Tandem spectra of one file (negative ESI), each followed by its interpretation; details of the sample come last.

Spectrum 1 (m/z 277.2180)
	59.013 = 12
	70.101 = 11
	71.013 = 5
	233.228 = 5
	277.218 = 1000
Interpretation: Ion formula C18H29O2-; adduct and structure open. CE 27.5.

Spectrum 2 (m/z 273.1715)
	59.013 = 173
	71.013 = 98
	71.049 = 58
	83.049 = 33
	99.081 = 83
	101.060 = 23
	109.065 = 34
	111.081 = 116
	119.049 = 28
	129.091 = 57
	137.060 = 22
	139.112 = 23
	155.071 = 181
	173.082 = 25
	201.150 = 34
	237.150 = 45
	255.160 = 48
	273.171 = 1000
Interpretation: Precursor loses H2O to 255.160, 2 H2O to 237.150. CE 27.5.

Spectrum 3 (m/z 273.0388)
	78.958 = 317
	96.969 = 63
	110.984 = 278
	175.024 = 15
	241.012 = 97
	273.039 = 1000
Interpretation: C7H14O9P-; most likely C7H15O9P as [M-H]-. No structure assigned. CE 27.5.

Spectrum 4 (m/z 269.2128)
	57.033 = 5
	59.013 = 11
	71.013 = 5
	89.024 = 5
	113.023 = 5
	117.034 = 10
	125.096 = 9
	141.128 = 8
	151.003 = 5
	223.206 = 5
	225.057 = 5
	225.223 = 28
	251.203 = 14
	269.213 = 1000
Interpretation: Ion formula C16H29O3-; adduct and structure open. CE 27.5.

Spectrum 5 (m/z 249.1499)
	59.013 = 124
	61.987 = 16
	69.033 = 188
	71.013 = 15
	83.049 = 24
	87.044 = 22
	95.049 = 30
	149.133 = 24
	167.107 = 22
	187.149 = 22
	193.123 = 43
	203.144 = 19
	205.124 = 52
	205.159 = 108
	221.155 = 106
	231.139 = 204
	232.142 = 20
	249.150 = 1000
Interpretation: Best ion formula, uncertain: C15H21O3-. The call may need more than this one scan. CE 27.5.
Fragment ions: m/z 149.133 C11H17- (C4H4O3 lost); m/z 187.149 C14H19- (CH2O3 lost); m/z 193.123 C12H17O2- (C3H4O lost); m/z 203.144 C14H19O- (CH2O2 lost); m/z 205.124 C13H17O2- (C2H4O lost); m/z 205.159 C14H21O- (CO2 lost); m/z 221.155 C14H21O2- (CO lost); m/z 231.139 C15H19O2- (H2O lost); m/z 249.150 C15H21O3- precursor

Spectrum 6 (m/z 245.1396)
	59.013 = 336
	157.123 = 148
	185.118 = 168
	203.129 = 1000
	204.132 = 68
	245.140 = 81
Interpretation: Precursor loses C2H2O to 203.129, C2H4O2 to 185.118. CE 27.5.

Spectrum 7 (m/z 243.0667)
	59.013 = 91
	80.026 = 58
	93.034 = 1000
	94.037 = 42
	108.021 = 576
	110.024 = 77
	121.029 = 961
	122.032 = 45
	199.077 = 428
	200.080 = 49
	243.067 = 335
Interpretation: Ion formula C14H11O4-; adduct and structure open. CE 27.5.

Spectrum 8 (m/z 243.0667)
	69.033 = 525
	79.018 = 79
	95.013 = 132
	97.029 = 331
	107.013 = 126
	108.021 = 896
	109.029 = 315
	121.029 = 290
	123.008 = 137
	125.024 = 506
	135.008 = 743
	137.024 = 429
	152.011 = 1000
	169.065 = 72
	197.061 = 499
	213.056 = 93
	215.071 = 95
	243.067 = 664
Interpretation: Precursor loses CH2O2 to 197.061. Small ions: 108.021 C4H2N3O-. CE 27.5.

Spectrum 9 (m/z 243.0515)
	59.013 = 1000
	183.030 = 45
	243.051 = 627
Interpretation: C10H11O7-; most likely C10H12O7 as [M-H]-. No structure assigned. CE 27.5.

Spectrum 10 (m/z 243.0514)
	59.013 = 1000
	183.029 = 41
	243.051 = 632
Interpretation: C10H11O7-; most likely C10H12O7 as [M-H]-. No structure assigned. CE 27.5.

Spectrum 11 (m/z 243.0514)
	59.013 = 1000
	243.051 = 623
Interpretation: C10H11O7-; most likely C10H12O7 as [M-H]-. No structure assigned. CE 27.5.

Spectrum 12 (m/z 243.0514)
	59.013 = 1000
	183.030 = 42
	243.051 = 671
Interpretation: C10H11O7-; most likely C10H12O7 as [M-H]-. No structure assigned. CE 27.5.

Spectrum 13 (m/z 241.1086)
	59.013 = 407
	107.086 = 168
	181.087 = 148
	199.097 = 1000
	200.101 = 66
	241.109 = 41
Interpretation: Precursor loses C2H2O to 199.097, C2H4O2 to 181.087. CE 27.5.

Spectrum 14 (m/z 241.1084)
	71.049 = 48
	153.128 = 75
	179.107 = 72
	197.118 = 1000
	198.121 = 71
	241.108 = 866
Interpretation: Best ion formula, uncertain: C12H17O5-. The call may need more than this one scan. CE 27.5.
Fragment ions: m/z 153.128 C10H17O- (C2O4 lost); m/z 179.107 C11H15O2- (CH2O3 lost); m/z 197.118 C11H17O3- (CO2 lost); m/z 241.108 C12H17O5- precursor

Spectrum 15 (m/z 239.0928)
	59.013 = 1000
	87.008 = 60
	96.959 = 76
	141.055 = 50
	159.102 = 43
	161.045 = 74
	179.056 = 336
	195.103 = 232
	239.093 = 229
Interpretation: Best ion formula, uncertain: C12H15O5-. The call may need more than this one scan. CE 27.5.

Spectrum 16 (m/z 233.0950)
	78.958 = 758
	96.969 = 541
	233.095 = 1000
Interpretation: C10H18O4P-; most likely C10H19O4P as [M-H]-. No structure assigned. CE 27.5.

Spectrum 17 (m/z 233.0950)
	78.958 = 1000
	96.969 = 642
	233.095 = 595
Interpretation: C10H18O4P-; most likely C10H19O4P as [M-H]-. No structure assigned. CE 27.5.

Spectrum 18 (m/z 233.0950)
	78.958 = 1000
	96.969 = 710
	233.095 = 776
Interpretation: C10H18O4P-; most likely C10H19O4P as [M-H]-. No structure assigned. CE 27.5.

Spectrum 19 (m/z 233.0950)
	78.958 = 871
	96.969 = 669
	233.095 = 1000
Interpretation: C10H18O4P-; most likely C10H19O4P as [M-H]-. No structure assigned. CE 27.5.

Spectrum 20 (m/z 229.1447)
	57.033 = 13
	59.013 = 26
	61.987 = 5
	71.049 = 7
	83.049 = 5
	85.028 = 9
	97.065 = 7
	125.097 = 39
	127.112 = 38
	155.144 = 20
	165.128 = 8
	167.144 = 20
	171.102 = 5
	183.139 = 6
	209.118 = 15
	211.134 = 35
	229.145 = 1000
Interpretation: Precursor loses H2O to 211.134, CH2O2 to 183.139, CH2O2 + H2O to 165.128, C2H2O3 to 155.144. CE 27.5.

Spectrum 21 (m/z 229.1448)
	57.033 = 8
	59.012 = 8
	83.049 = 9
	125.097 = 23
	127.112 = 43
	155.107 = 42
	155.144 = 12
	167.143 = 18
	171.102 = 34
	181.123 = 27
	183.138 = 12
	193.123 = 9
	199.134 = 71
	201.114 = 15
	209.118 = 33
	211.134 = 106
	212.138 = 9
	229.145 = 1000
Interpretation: Precursor loses H2O to 211.134, C2H4 to 201.114, CH2O to 199.134, C2H2O3 to 155.144. CE 27.5.

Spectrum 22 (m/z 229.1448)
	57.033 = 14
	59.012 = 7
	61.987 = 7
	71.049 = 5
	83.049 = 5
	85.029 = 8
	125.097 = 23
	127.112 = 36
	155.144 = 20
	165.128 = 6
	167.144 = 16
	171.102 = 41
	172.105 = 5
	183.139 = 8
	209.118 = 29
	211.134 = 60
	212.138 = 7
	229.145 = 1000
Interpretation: Precursor loses H2O to 211.134, CH2O2 to 183.139. CE 27.5.

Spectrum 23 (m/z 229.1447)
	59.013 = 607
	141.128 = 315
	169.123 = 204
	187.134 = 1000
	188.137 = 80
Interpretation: Precursor loses C2H2O to 187.134, C2H4O2 to 169.123. CE 27.5.

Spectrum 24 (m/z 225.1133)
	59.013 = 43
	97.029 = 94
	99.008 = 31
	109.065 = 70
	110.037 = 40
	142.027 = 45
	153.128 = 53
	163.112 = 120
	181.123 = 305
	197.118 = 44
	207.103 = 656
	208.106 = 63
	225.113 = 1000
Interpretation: Best ion formula, uncertain: C12H17O4-. The call may need more than this one scan. CE 27.5.
Fragment ions: m/z 163.112 C11H15O- (CH2O3 lost); m/z 181.123 C11H17O2- (CO2 lost); m/z 197.118 C11H17O3- (CO lost); m/z 207.103 C12H15O3- (H2O lost); m/z 225.113 C12H17O4- precursor

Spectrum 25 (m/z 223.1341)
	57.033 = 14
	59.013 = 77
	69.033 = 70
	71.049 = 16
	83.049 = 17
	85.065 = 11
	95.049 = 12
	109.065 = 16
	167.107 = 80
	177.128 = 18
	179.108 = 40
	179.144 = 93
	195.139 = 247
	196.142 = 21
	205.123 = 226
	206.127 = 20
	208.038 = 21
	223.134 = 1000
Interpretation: Best ion formula, uncertain: C13H19O3-. The call may need more than this one scan. CE 27.5.
Fragment ions: m/z 167.107 C10H15O2- (C3H4O lost); m/z 177.128 C12H17O- (CH2O2 lost); m/z 179.108 C11H15O2- (C2H4O lost); m/z 179.144 C12H19O- (CO2 lost); m/z 195.139 C12H19O2- (CO lost); m/z 205.123 C13H17O2- (H2O lost); m/z 223.134 C13H19O3- precursor

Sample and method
Species named by the depositors: Solidago canadensis
MS platform: Q Exactive
Title: Reference metabolome of Solidago canadensis, several tissues, redundant spectra removed
